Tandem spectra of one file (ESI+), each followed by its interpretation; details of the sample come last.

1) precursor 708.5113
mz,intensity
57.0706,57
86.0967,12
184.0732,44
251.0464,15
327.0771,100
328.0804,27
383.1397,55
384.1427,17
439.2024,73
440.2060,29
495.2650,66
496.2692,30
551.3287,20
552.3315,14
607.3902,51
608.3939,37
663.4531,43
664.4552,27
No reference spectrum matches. No confident formula. Precursor loses C2H7N to 663.4531. Low-mass fragments fit 86.0967 C5H12N+, 57.0706 C4H9+. RT = 299 s

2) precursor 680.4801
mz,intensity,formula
57.0705,59,C4H9+ from *C(C)(C)C
60.0450,11,
95.0858,10,C7H11+
251.0465,13,C12H12O4P+
327.0772,100,C18H16O4P+
328.0806,17,
383.1401,47,C22H24O4P+
384.1433,10,
439.2025,83,C26H32O4P+
440.2047,19,
495.2652,61,C30H40O4P+
496.2695,21,
551.3277,23,C34H48O4P+
607.3899,55,C38H56O4P+
608.3913,18,
662.6747,10,
663.4512,33,
664.4542,17,
[M+NH4]+ of C42H63O4P, probably Tris(2,4-di-tert-butylphenyl)phosphate, CC(C)(C)c1ccc(OP(=O)(Oc2ccc(C(C)(C)C)cc2C(C)(C)C)Oc2ccc(C(C)(C)C)cc2C(C)(C)C)c(C(C)(C)C)c1. Class: Organic phosphoric acids and derivatives. Estimated probability 0.72. RT = 299 s.
Candidates for C42H63O4P [M+NH4]+, with the chance of each: Tris(2,4-di-tert-butylphenyl)phosphate, CC(C)(C)c1ccc(OP(=O)(Oc2ccc(C(C)(C)C)cc2C(C)(C)C)Oc2ccc(C(C)(C)C)cc2C(C)(C)C)c(C(C)(C)C)c1, p=0.72; something else, p=0.28

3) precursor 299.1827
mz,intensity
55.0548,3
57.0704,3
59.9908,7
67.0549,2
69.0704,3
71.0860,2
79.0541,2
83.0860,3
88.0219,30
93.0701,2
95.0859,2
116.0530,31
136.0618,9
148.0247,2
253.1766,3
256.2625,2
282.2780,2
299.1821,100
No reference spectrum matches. No confident formula. Precursor loses CH2O2 to 253.1766. Low-mass fragments fit 95.0859 C7H11+, 93.0701 C7H9+, 83.0860 C6H11+, 79.0541 C6H7+, 71.0860 C5H11+, 69.0704 C5H9+, 67.0549 C5H7+, 57.0704 C4H9+, 55.0548 C4H7+. RT = 299 s

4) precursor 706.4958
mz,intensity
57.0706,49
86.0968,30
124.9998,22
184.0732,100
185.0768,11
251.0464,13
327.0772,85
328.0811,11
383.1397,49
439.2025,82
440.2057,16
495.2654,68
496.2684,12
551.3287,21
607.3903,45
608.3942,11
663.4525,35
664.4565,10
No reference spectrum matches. No confident formula. Low-mass fragments fit 86.0968 C5H12N+, 57.0706 C4H9+. RT = 299 s

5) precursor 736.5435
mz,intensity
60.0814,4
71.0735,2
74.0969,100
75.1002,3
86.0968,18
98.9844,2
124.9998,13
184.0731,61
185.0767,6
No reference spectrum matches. No confident formula. Low-mass fragments fit 86.0968 C5H12N+, 74.0969 C4H12N+. RT = 300 s

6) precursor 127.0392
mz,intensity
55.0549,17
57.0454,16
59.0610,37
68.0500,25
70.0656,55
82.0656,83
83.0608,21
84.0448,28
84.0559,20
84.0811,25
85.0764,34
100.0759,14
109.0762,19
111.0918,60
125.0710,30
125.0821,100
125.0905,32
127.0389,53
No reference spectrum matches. No confident formula. Low-mass fragments fit 57.0454 C2H5N2+, 55.0549 C4H7+. RT = 300 s

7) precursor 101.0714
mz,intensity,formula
55.0550,3,
56.0502,15,C3H6N+
57.0454,2,
58.0294,2,
58.0658,6,C3H8N+
59.0611,100,C2H7N2+
60.0450,9,C2H6NO+
74.0605,5,C3H8NO+
82.0656,5,
85.0288,3,
99.0556,4,
101.0713,5,precursor
C4H9N2O+; most likely C4H8N2O as [M+H]+. No structure assigned. Estimated probability 0.81. RT = 301 s

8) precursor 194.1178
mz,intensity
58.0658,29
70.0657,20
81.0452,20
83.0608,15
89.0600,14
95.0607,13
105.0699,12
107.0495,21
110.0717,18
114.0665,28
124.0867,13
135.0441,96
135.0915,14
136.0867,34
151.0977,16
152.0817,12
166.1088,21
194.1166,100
C11H16NO2+; most likely C11H15NO2 as [M+H]+. No structure assigned. RT = 302 s

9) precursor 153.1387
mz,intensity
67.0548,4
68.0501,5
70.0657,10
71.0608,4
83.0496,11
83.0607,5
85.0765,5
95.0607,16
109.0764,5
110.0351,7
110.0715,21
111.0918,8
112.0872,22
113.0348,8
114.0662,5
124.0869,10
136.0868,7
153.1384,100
Best ion formula, uncertain: C9H17N2+. This scan alone may not settle the call. RT = 302 s

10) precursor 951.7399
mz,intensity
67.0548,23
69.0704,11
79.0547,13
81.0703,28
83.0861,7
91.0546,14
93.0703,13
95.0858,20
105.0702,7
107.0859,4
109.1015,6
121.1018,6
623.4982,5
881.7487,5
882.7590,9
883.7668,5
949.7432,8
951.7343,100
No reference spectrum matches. No confident formula. Low-mass fragments fit 121.1018 C9H13+, 109.1015 C8H13+, 107.0859 C8H11+, 105.0702 C8H9+, 95.0858 C7H11+, 93.0703 C7H9+, 91.0546 C7H7+, 83.0861 C6H11+, 81.0703 C6H9+, 79.0547 C6H7+, 69.0704 C5H9+, 67.0548 C5H7+. Possible markers: 91.0546 (benzyl or tropylium). RT = 302 s

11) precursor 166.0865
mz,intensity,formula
56.0501,3,
81.0451,3,
83.0244,4,
83.0608,21,
97.0764,3,
103.0544,7,C8H7+
107.0607,5,
109.0763,4,
120.0808,100,C8H10N+ phenylalanine immonium
121.0842,8,
122.0713,5,
123.0917,4,
124.0506,4,
124.0870,31,
125.0712,3,
125.0822,18,
148.0866,12,
166.0855,3,precursor
[M+H]+ of C9H11NO2, probably Phenylalanine, NC(Cc1ccccc1)C(=O)O. Class: Carboxylic acids and derivatives. Estimated probability 0.87. RT = 302 s.
Candidates for C9H11NO2 [M+H]+, with the chance of each: Phenylalanine, NC(Cc1ccccc1)C(=O)O, p=0.87; something else, p=0.13

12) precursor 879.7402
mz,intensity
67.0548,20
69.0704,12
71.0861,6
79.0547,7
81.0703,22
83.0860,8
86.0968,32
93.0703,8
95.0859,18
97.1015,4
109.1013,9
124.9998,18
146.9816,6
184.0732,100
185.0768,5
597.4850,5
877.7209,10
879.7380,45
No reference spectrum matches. No confident formula. Low-mass fragments fit 109.1013 C8H13+, 95.0859 C7H11+, 93.0703 C7H9+, 86.0968 C5H12N+, 83.0860 C6H11+, 81.0703 C6H9+, 79.0547 C6H7+, 71.0861 C5H11+, 69.0704 C5H9+, 67.0548 C5H7+. RT = 302 s

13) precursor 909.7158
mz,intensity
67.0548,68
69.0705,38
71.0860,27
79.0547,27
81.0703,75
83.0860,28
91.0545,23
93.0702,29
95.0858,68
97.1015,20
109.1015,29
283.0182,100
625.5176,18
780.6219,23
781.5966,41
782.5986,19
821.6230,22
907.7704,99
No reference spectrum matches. No confident formula. Low-mass fragments fit 109.1015 C8H13+, 97.1015 C7H13+, 95.0858 C7H11+, 93.0702 C7H9+, 91.0545 C7H7+, 83.0860 C6H11+, 81.0703 C6H9+, 79.0547 C6H7+, 71.0860 C5H11+, 69.0705 C5H9+, 67.0548 C5H7+. Possible markers: 91.0545 (benzyl or tropylium). RT = 302 s

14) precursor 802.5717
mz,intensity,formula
57.0706,4,
60.0814,5,C3H10N+
67.0548,4,
69.0704,2,
71.0735,4,
71.0861,2,
79.0548,2,
81.0704,3,
86.0968,31,C5H12N+
91.0546,2,
95.0858,3,
98.9845,4,
104.1073,2,
120.9662,7,
124.9998,21,
164.0080,6,C2H8NNaO4P+
184.0732,100,
185.0767,5,
Best ion formula, uncertain: C45H82NNaO7P+. Another ion of the same compound would help confirm this. Estimated probability 0.55. RT = 303 s

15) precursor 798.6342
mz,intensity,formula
57.0706,19,C4H9+
60.0814,6,C3H10N+
67.0548,8,C5H7+
71.0735,7,
71.0861,12,C5H11+
81.0704,6,C6H9+
85.1016,7,C6H13+
86.0968,47,C5H12N+
95.0858,6,C7H11+
120.9659,7,
124.9374,6,
124.9998,18,C2H6O4P+
146.9816,11,
164.0082,5,
184.0731,100,C5H15NO4P+
185.0769,5,
195.0027,9,
739.5586,8,
Likely the lipid PC O-38:3 (C46H88NO7P, [M+H]+). This scan alone may not settle the call. Estimated probability 0.83. RT = 303 s

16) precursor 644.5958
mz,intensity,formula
55.0550,4,C4H7+
57.0705,11,C4H9+
67.0547,5,C5H7+
69.0704,3,C5H9+
71.0861,4,C5H11+
79.0547,3,C6H7+
81.0703,11,C6H9+
82.0656,19,C5H8N+
91.0546,3,
93.0703,3,C7H9+
95.0858,9,C7H11+
133.0862,3,
252.2676,3,
262.2521,27,C16H33NNa+
264.2678,74,C16H35NNa+
282.2795,4,C18H36NO+
628.6025,5,
644.5940,100,precursor
Tentatively the lipid Cer 40:1;O2 (C40H79NO3, [M+Na]+). Estimated probability 0.56. RT = 303 s

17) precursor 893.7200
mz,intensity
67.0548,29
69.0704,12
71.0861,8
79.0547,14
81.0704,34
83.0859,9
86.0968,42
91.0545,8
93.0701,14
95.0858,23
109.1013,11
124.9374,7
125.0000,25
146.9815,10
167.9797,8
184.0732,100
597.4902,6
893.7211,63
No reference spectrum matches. No confident formula. Low-mass fragments fit 109.1013 C8H13+, 95.0858 C7H11+, 93.0701 C7H9+, 91.0545 C7H7+, 86.0968 C5H12N+, 83.0859 C6H11+, 81.0704 C6H9+, 79.0547 C6H7+, 71.0861 C5H11+, 69.0704 C5H9+, 67.0548 C5H7+. RT = 305 s

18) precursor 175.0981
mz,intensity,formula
56.0502,18,C3H6N+
86.0971,28,
88.0217,25,
93.0452,20,C5H5N2+
95.0607,30,C5H7N2+
107.0607,16,C6H7N2+
132.0806,18,
134.0712,70,C7H8N3+
135.0665,33,C6H7N4+
135.0790,42,C7H9N3+•
136.0480,100,
136.0747,19,C6H8N4+•
148.0870,21,C8H10N3+
149.0822,16,C7H9N4+
158.0712,21,C9H8N3+
173.0790,28,
173.1073,18,
175.0980,96,precursor
Composition C9H11N4+; not identified further. Estimated probability 0.96. RT = 306 s

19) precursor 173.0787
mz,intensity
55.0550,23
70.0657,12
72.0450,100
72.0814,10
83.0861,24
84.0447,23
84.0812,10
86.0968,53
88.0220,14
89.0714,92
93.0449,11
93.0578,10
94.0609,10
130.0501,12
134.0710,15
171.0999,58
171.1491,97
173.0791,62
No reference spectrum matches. No confident formula. Low-mass fragments fit 134.0710 C7H8N3+, 130.0501 C5H8NO3+, 93.0449 C5H5N2+, 70.0657 C4H8N+. RT = 307 s

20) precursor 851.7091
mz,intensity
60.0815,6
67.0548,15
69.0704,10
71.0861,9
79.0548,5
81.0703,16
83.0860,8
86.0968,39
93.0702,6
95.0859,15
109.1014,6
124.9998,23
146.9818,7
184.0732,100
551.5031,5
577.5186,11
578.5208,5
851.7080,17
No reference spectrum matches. No confident formula. Low-mass fragments fit 109.1014 C8H13+, 95.0859 C7H11+, 93.0702 C7H9+, 86.0968 C5H12N+, 83.0860 C6H11+, 81.0703 C6H9+, 79.0548 C6H7+, 71.0861 C5H11+, 69.0704 C5H9+, 67.0548 C5H7+, 60.0815 C3H10N+. RT = 309 s

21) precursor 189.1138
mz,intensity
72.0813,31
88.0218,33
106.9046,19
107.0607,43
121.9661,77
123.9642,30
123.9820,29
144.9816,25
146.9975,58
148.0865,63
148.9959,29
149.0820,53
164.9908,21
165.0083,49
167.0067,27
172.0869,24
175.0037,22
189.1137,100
Best ion formula, uncertain: C10H13N4+. This spectrum alone may not be enough to confirm it. RT = 311 s

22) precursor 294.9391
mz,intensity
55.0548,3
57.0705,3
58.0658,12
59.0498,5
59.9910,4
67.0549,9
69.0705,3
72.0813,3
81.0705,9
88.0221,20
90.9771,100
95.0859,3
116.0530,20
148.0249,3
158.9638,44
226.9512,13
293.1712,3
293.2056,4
Likely salt cluster ion: C4H4O8Na5+. Estimated probability 0.94. RT = 312 s

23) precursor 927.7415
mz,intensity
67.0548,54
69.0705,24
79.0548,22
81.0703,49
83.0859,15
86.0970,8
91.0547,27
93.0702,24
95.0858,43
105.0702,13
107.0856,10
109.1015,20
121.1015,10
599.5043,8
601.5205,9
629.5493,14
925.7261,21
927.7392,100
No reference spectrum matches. No confident formula. Low-mass fragments fit 121.1015 C9H13+, 109.1015 C8H13+, 107.0856 C8H11+, 105.0702 C8H9+, 95.0858 C7H11+, 93.0702 C7H9+, 91.0547 C7H7+, 86.0970 C5H12N+, 83.0859 C6H11+, 81.0703 C6H9+, 79.0548 C6H7+, 69.0705 C5H9+, 67.0548 C5H7+. Possible markers: 91.0547 (benzyl or tropylium). RT = 313 s

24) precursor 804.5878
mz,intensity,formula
57.0706,5,C4H9+
60.0814,5,C3H10N+
67.0548,5,C5H7+
69.0705,3,
71.0735,3,
71.0861,4,
81.0704,4,C6H9+
85.1017,2,
86.0968,29,C5H12N+
91.0545,3,
93.0702,2,
95.0859,3,
98.9846,3,
120.9662,7,
124.9999,19,C2H6O4P+
164.0081,7,
184.0732,100,C5H15NO4P+
185.0768,7,
Best ion formula, uncertain: C47H83NO7P+. Estimated probability 0.58. RT = 314 s

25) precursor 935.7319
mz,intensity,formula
67.0548,83,C5H7+
69.0705,44,C5H9+
79.0547,46,C6H7+
81.0704,81,C6H9+
83.0860,34,C6H11+
91.0545,21,C7H7+
93.0703,42,C7H9+
95.0859,70,C7H11+
107.0858,20,C8H11+
109.1014,28,C8H13+
283.0189,21,
286.9893,34,
806.6344,43,
807.6130,80,C49H84NaO7+
808.6132,35,
847.6384,38,
933.7855,59,
935.7289,100,precursor
Best ion formula, uncertain: C57H100NaO8+. RT = 315 s

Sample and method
Source: Mus musculus
Instrument: Q Exactive Plus
Sample: intestine segment position: B; health: acute Chagas disease (T. cruzi infected); treatment: vehicle; material: large intestine tissue; time: 10 days of treatment
Project: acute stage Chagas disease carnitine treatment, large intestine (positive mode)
